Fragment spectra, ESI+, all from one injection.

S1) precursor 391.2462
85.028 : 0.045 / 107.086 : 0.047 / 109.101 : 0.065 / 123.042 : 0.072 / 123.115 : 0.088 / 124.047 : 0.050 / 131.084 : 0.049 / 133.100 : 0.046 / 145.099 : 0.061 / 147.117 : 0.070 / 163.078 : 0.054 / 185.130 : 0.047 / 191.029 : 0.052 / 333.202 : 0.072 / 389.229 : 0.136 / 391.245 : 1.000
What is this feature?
Best ion formula, uncertain: C23H35O5+. A better scan would help confirm this. (p = 0.84). RT = 6.3 min.
Peak assignments: 85.028 = C4H5O2+; 107.086 = C8H11+; 109.101 = C8H13+; 123.042 = C7H7O2+; 123.115 = C9H15+; 131.084 = C10H11+; 133.100 = C10H13+; 147.117 = C11H15+; 185.130 = C14H17+; 333.202 = C20H29O4+ (loss of C3H6O); 391.245 = C23H35O5+ precursor

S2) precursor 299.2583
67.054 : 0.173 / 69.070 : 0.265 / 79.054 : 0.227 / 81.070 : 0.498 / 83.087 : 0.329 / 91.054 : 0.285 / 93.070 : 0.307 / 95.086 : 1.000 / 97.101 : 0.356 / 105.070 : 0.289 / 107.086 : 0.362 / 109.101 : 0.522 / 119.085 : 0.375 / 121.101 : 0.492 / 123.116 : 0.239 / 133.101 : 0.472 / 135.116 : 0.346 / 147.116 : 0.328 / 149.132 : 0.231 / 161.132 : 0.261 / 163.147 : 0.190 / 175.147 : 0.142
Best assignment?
Tentatively the lipid FA 18:1;O (C18H34O3, [M+H]+). (p = 0.51). RT = 6.7 min.
Peak assignments: 67.054 = C5H7+; 69.070 = C5H9+; 79.054 = C6H7+; 81.070 = C6H9+; 83.087 = C6H11+; 91.054 = C7H7+; 93.070 = C7H9+; 95.086 = C7H11+; 97.101 = C7H13+; 105.070 = C8H9+; 107.086 = C8H11+; 109.101 = C8H13+; 119.085 = C9H11+; 121.101 = C9H13+; 123.116 = C9H15+; 133.101 = C10H13+; 135.116 = C10H15+; 147.116 = C11H15+; 149.132 = C11H17+; 161.132 = C12H17+; 163.147 = C12H19+

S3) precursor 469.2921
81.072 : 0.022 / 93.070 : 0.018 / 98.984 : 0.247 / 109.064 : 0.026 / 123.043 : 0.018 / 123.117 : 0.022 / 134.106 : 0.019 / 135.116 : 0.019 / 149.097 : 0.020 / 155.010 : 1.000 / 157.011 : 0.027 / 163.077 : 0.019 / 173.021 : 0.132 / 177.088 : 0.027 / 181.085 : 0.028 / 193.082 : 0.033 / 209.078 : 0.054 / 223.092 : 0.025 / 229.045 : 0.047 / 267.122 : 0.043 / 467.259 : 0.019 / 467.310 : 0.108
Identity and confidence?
Tentatively the lipid LPG O-16:1 (C22H45O8P, [M+H]+). (p = 0.67). RT = 6.9 min.
Peak assignments: 98.984 = H4O4P+; 155.010 = C3H8O5P+; 173.021 = C3H10O6P+; 229.045 = C6H14O7P+

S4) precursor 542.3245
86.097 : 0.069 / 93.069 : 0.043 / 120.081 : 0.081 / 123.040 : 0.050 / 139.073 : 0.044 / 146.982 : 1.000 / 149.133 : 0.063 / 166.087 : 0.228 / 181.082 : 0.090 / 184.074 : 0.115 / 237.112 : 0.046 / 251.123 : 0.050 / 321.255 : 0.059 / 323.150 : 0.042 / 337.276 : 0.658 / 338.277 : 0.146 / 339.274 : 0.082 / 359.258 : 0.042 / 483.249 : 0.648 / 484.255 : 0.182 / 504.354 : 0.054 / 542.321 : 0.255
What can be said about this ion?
Ion C26H50NNaO7P+, likely [M+Na]+ of C26H50NO7P; structure open. Class: Glycerophospholipids. (p = 0.94). RT = 6.3 min.
Peak assignments: 86.097 = C5H12N+; 93.069 = C7H9+; 120.081 = C8H10N+; 123.040 = C5H8NaO2+; 139.073 = C6H12NaO2+; 146.982 = C2H5NaO4P+; 149.133 = C11H17+; 166.087 = C9H12NO2+; 181.082 = C8H14NaO3+; 237.112 = C13H17O4+; 251.123 = C12H20NaO4+; 483.249 = C23H41NaO7P+ (loss of C3H9N); 542.321 = C26H50NNaO7P+ precursor

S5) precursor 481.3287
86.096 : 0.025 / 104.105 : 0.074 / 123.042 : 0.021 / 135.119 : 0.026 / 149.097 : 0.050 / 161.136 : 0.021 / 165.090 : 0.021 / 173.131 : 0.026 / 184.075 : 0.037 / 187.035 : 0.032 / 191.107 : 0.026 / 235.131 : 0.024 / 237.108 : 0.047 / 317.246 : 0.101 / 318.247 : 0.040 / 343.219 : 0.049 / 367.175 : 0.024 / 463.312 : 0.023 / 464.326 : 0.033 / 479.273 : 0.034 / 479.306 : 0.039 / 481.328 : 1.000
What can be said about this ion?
Fragments with one fitting formula: 104.105 C5H14NO+, 86.096 C5H12N+. Often a marker: 104.105 (choline); isomers are possible. Candidate ion formulas, none certain: C26H45N2O6+ (score 0.16, explains 81%). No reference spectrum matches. RT = 6.9 min

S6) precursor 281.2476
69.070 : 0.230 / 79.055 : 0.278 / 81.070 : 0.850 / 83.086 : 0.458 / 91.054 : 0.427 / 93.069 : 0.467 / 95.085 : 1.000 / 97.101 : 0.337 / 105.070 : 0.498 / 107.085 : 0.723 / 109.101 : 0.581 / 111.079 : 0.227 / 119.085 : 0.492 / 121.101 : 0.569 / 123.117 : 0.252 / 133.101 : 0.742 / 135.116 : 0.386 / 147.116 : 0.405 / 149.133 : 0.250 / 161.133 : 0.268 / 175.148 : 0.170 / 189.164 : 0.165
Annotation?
Tentatively the lipid FA 18:1;O (C18H34O3, [M+H-H2O]+). (p = 0.56). RT = 6.7 min.
Peak assignments: 69.070 = C5H9+; 79.055 = C6H7+; 81.070 = C6H9+; 83.086 = C6H11+; 91.054 = C7H7+; 93.069 = C7H9+; 95.085 = C7H11+; 97.101 = C7H13+; 105.070 = C8H9+; 107.085 = C8H11+; 109.101 = C8H13+; 111.079 = C7H11O+; 119.085 = C9H11+; 121.101 = C9H13+; 123.117 = C9H15+; 133.101 = C10H13+; 135.116 = C10H15+; 147.116 = C11H15+; 149.133 = C11H17+

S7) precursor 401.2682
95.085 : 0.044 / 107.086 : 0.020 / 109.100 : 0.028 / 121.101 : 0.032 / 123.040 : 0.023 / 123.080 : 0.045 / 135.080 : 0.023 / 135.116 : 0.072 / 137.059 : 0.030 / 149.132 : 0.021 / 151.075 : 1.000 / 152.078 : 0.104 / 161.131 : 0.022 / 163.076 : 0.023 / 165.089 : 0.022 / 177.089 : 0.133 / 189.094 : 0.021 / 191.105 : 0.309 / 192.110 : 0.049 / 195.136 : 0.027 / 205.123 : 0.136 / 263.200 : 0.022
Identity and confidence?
Tentatively 11'-carboxy-gamma-tocotrienol, CC(=CCCC1(C)CCc2cc(O)c(C)c(C)c2O1)CCC=C(C)CCC(=O)O (C25H36O4, [M+H]+). Class: Prenol lipids. (p = 0.57). RT = 7.1 min.
Peak assignments: 95.085 = C7H11+; 123.080 = C8H11O+; 135.116 = C10H15+; 151.075 = C9H11O2+; 177.089 = C11H13O2+; 191.105 = C12H15O2+; 205.123 = C13H17O2+
Candidates for C25H36O4 [M+H]+, with the chance of each: 11'-carboxy-gamma-tocotrienol, CC(=CCCC1(C)CCc2cc(O)c(C)c(C)c2O1)CCC=C(C)CCC(=O)O (57%); something else (43%)

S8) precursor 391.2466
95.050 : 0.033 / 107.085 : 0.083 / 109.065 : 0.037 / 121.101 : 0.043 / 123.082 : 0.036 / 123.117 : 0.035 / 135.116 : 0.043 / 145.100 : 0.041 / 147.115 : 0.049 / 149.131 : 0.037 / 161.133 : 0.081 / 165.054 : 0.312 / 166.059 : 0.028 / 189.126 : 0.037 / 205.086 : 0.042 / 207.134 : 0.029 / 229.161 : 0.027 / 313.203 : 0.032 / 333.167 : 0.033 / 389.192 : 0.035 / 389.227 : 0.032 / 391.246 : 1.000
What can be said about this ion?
Best ion formula, uncertain: C23H35O5+. A better scan would help confirm this. (p = 0.76). RT = 6.3 min.
Peak assignments: 95.050 = C6H7O+; 107.085 = C8H11+; 109.065 = C7H9O+; 121.101 = C9H13+; 123.117 = C9H15+; 135.116 = C10H15+; 145.100 = C11H13+; 147.115 = C11H15+; 149.131 = C11H17+; 161.133 = C12H17+; 165.054 = C9H9O3+; 189.126 = C13H17O+; 205.086 = C12H13O3+; 313.203 = C17H29O5+ (loss of C6H6); 333.167 = C19H25O5+ (loss of C4H10); 391.246 = C23H35O5+ precursor

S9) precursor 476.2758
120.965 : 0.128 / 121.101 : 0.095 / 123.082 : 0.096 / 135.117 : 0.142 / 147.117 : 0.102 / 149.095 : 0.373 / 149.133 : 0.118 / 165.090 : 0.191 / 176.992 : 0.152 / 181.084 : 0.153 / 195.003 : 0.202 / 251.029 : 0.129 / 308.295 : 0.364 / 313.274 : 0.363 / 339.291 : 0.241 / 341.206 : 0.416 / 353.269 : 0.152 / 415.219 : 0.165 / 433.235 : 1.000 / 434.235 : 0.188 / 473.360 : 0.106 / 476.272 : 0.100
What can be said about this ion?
Tentatively the lipid LPE 16:0 (C21H44NO7P, [M+Na]+). (p = 0.53). RT = 6.5 min.
Peak assignments: 121.101 = C9H13+; 123.082 = C8H11O+; 135.117 = C10H15+; 147.117 = C11H15+; 149.133 = C11H17+; 165.090 = C10H13O2+; 176.992 = C3H7NaO5P+; 181.084 = C8H14NaO3+; 195.003 = C3H9NaO6P+; 313.274 = C19H37O3+; 415.219 = C19H37NaO6P+ (loss of C2H7NO); 433.235 = C19H39NaO7P+ (loss of C2H5N); 476.272 = C21H44NNaO7P+ precursor

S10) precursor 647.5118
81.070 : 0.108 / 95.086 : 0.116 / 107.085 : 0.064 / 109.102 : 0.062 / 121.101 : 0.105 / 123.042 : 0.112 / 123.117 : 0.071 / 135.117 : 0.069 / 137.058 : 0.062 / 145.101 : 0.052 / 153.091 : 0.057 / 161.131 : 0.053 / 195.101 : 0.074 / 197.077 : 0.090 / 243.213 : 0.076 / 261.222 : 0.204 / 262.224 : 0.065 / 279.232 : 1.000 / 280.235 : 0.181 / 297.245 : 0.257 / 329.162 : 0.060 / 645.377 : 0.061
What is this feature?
Best ion formula, uncertain: C36H71O9+. A better scan would help confirm this. (p = 0.73). RT = 6.2 min.
Peak assignments: 81.070 = C6H9+; 95.086 = C7H11+; 107.085 = C8H11+; 109.102 = C8H13+; 121.101 = C9H13+; 123.117 = C9H15+; 135.117 = C10H15+; 137.058 = C8H9O2+; 145.101 = C11H13+; 153.091 = C9H13O2+; 161.131 = C12H17+; 195.101 = C11H15O3+; 261.222 = C18H29O+; 279.232 = C18H31O2+; 329.162 = C16H25O7+
Candidates for C36H70O9 [M+H]+, with the chance of each: O=C(O)CCCCCCCC(O)C(O)CCCCCCCCOC(=O)CCCCCCCC(O)C(O)CCCCCCCCO (10%); something else (90%)

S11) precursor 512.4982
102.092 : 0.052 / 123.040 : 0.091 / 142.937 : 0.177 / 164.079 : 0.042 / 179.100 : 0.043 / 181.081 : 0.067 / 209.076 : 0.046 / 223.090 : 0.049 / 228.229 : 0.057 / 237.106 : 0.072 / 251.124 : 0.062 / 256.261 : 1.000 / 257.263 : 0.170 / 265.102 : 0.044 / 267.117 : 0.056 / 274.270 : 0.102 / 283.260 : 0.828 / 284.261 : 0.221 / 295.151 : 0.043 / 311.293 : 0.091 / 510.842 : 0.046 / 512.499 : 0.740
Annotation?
Best ion formula, uncertain: C32H66NO3+. A better scan would help confirm this. (p = 0.75). RT = 9.2 min.
Peak assignments: 102.092 = C5H12NO+; 256.261 = C16H34NO+; 283.260 = C18H35O2+; 311.293 = C20H39O2+; 512.499 = C32H66NO3+ precursor

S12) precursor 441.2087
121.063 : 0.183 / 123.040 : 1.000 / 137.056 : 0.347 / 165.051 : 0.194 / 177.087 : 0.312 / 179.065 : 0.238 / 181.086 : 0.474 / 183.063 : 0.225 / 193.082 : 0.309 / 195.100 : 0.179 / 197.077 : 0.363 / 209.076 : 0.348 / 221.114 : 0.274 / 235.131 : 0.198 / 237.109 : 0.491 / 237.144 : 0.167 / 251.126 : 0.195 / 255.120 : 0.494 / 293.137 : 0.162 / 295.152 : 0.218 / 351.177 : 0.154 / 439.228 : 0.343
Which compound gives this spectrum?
Best ion formula, uncertain: C20H34NaO9+. A better scan would help confirm this. (p = 0.66). RT = 10.7 min.
Peak assignments: 121.063 = C6H10NaO+; 123.040 = C5H8NaO2+; 137.056 = C6H10NaO2+; 165.051 = C7H10NaO3+; 177.087 = C9H14NaO2+; 181.086 = C10H13O3+; 193.082 = C9H14NaO3+; 197.077 = C8H14NaO4+; 209.076 = C9H14NaO4+; 237.144 = C12H22NaO3+; 293.137 = C14H22NaO5+; 295.152 = C14H24NaO5+

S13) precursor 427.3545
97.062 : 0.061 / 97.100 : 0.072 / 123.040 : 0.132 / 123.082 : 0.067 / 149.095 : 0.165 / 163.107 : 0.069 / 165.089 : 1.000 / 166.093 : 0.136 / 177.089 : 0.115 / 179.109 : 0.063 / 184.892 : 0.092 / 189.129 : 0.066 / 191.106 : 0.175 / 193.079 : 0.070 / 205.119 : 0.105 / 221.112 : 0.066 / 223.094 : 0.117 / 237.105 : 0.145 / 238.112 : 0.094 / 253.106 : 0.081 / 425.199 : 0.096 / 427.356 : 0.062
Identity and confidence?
Best ion formula, uncertain: C29H47O2+. (p = 0.54). RT = 8.2 min.
Peak assignments: 97.100 = C7H13+; 123.082 = C8H11O+; 149.095 = C10H13O+; 165.089 = C10H13O2+; 177.089 = C11H13O2+; 191.106 = C12H15O2+; 427.356 = C29H47O2+ precursor
Candidates for C29H46O2 [M+H]+, with the chance of each: CC(C)=CCCC(C)=CCCC(C)CCCC1(C)CCc2c(C)c(O)c(C)c(C)c2O1 (10%); something else (90%)

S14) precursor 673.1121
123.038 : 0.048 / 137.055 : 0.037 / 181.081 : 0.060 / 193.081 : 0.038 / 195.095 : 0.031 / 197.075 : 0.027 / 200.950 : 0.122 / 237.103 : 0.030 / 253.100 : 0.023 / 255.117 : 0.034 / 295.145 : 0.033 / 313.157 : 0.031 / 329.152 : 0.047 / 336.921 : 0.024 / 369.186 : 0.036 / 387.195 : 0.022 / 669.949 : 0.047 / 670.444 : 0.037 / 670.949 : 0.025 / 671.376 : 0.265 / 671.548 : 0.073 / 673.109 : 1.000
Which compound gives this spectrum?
Best ion formula, uncertain: C27H31KNaO16+. This ion alone may not settle the call. RT = 10.1 min

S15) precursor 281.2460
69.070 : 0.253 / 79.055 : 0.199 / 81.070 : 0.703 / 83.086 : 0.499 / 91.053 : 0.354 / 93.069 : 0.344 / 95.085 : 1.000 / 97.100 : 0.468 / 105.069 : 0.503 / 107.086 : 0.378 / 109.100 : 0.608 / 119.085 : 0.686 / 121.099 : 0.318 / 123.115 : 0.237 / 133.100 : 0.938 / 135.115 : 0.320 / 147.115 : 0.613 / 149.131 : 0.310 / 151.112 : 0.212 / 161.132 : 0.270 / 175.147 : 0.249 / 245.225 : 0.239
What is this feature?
Tentatively the lipid FA 18:1;O (C18H34O3, [M+H-H2O]+). (p = 0.56). RT = 8.0 min.
Peak assignments: 69.070 = C5H9+; 79.055 = C6H7+; 81.070 = C6H9+; 83.086 = C6H11+; 91.053 = C7H7+; 93.069 = C7H9+; 95.085 = C7H11+; 97.100 = C7H13+; 105.069 = C8H9+; 107.086 = C8H11+; 109.100 = C8H13+; 119.085 = C9H11+; 123.115 = C9H15+; 133.100 = C10H13+; 135.115 = C10H15+; 149.131 = C11H17+; 151.112 = C10H15O+; 245.225 = C18H29+ (loss of 2 H2O)

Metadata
Sample origin: Mus musculus
MS platform: maXis
Preparation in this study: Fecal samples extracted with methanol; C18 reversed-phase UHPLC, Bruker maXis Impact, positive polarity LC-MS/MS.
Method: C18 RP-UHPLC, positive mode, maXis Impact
Material: feces
Extract: methanol
Title: SEED Mouse Fecal
Tags: mouse, fecal, SEED
